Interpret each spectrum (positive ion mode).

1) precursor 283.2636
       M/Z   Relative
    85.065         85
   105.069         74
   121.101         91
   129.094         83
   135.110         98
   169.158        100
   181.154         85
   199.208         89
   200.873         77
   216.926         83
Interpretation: Ion formula probably C18H35O2+. Some main peaks are unassigned, so the spectrum may be mixed. Observed at 482 s.

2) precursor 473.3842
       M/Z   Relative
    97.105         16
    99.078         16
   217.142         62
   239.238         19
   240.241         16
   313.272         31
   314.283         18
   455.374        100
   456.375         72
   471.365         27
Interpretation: Mass differences fit H2O to 455.374. Observed at 486 s.

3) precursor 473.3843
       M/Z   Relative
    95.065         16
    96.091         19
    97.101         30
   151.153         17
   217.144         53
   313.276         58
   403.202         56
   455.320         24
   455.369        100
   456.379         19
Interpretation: Small ions: 97.101 C7H13+. Observed at 488 s.

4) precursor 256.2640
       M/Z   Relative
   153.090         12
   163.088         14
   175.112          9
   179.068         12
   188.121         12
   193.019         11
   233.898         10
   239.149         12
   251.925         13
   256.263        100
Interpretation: Ion formula probably C16H34NO+. This scan alone may not settle the call. Observed at 489 s.

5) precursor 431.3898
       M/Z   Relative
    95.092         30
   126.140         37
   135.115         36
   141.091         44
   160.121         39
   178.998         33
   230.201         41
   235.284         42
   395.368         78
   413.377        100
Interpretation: Ion formula probably C29H51O2+. Some main peaks are unassigned, so the spectrum may be mixed. Observed at 490 s.

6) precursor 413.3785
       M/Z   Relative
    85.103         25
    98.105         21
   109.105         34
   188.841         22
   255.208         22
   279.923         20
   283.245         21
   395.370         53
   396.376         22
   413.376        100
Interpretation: Ion formula probably C29H49O+. Observed at 492 s.

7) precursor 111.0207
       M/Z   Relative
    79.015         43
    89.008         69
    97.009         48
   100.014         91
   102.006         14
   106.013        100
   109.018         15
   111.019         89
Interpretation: Ion formula probably C2H8O3P+. This scan alone may not settle the call. Some main peaks are unassigned, so the spectrum may be mixed. Observed at 494 s.

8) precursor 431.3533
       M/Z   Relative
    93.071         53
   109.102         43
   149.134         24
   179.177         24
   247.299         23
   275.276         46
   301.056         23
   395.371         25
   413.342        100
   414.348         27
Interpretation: Composition C28H47O3+; not identified further. Observed at 496 s.

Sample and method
Mass spectrometer: maXis
Run type: blank
Method: C18 positive ESI, maXis Q-TOF
Project: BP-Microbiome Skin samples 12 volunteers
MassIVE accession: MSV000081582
